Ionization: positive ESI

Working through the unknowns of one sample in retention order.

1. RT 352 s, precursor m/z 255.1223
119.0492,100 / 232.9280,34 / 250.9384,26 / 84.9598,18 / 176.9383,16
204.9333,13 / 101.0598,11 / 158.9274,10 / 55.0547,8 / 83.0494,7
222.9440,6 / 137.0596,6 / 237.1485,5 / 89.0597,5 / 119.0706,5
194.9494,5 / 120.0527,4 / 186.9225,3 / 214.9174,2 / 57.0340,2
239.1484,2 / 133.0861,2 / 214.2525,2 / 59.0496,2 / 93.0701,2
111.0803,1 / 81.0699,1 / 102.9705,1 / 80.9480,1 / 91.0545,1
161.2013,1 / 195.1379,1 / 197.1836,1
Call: C13H19O5+; most likely C13H18O5 as [M+H]+. No structure assigned. Much of the strong signal is not assigned to this ion.

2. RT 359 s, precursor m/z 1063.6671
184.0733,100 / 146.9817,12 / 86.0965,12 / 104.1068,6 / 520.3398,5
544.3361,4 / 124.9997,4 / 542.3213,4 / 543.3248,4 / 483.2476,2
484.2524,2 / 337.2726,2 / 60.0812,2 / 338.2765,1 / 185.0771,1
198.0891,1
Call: Low-mass fragments fit 104.1068 C5H14NO+, 86.0965 C5H12N+. Formula: undetermined. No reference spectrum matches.

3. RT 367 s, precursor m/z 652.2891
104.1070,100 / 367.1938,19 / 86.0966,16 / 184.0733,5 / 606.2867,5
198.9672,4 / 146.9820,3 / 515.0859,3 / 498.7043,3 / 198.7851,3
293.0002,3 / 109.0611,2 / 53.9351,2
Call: Low-mass fragments fit 104.1070 C5H14NO+, 86.0966 C5H12N+. Possible markers: 104.1070 (choline). Formula: undetermined. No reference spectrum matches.

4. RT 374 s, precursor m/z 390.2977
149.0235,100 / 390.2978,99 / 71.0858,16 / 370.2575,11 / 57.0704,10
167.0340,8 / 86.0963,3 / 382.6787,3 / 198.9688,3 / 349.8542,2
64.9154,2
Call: Best ion formula, uncertain: C22H41NNaO3+.

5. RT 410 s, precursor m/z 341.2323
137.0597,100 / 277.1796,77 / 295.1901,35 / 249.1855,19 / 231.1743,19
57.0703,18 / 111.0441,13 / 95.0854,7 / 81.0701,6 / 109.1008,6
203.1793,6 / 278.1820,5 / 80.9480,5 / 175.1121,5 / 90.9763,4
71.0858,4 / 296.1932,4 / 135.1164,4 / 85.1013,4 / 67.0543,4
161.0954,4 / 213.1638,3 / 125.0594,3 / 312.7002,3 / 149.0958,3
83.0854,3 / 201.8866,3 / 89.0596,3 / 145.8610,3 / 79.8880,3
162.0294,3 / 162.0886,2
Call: Best ion formula, uncertain: C19H33O5+.
Assigned peaks: m/z 295.1901 C17H27O4+ (loss of C2H6O); m/z 277.1796 C17H25O3+ (loss of C2H8O2); m/z 249.1855 C16H25O2+ (loss of C3H8O3); m/z 231.1743 C16H23O+; m/z 203.1793 C15H23+; m/z 175.1121 C12H15O+; m/z 137.0597 C8H9O2+; m/z 111.0441 C6H7O2+; m/z 109.1008 C8H13+; m/z 95.0854 C7H11+; m/z 81.0701 C6H9+; m/z 71.0858 C5H11+; m/z 57.0703 C4H9+

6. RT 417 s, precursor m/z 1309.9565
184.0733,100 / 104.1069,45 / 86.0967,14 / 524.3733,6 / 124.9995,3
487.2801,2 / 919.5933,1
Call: Low-mass fragments fit 104.1069 C5H14NO+, 86.0967 C5H12N+. Possible markers: 104.1069 (choline). Formula: undetermined. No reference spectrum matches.

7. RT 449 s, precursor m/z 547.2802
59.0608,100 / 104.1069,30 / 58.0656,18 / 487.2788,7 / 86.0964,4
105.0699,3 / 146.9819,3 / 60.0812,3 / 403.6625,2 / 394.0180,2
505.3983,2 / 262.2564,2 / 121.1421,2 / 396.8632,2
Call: Best ion formula, uncertain: C32H39N2O6+. Another ion of the same compound would help confirm this.
Assigned peaks: m/z 104.1069 C5H14NO+; m/z 59.0608 C2H7N2+; m/z 58.0656 C3H8N+

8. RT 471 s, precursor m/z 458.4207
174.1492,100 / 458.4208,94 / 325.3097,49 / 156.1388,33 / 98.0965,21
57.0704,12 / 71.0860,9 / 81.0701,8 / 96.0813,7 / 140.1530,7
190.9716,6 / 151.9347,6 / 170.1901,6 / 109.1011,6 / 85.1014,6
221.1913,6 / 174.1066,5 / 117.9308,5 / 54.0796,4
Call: C27H56NO4+; most likely C27H55NO4 as [M+H]+. No structure assigned.
Assigned peaks: m/z 458.4208 C27H56NO4+ precursor; m/z 325.3097 C21H41O2+; m/z 174.1492 C9H20NO2+; m/z 170.1901 C11H24N+; m/z 156.1388 C9H18NO+; m/z 109.1011 C8H13+; m/z 98.0965 C6H12N+; m/z 96.0813 C6H10N+; m/z 85.1014 C6H13+; m/z 81.0701 C6H9+; m/z 71.0860 C5H11+; m/z 57.0704 C4H9+
Ranked candidates for C27H55NO4 [M+H]+: CCCCCCCCCCCCCCCCCC(=O)OC(C)CN(CC(C)O)CC(C)O (in silico) 0.10; none of these 0.90
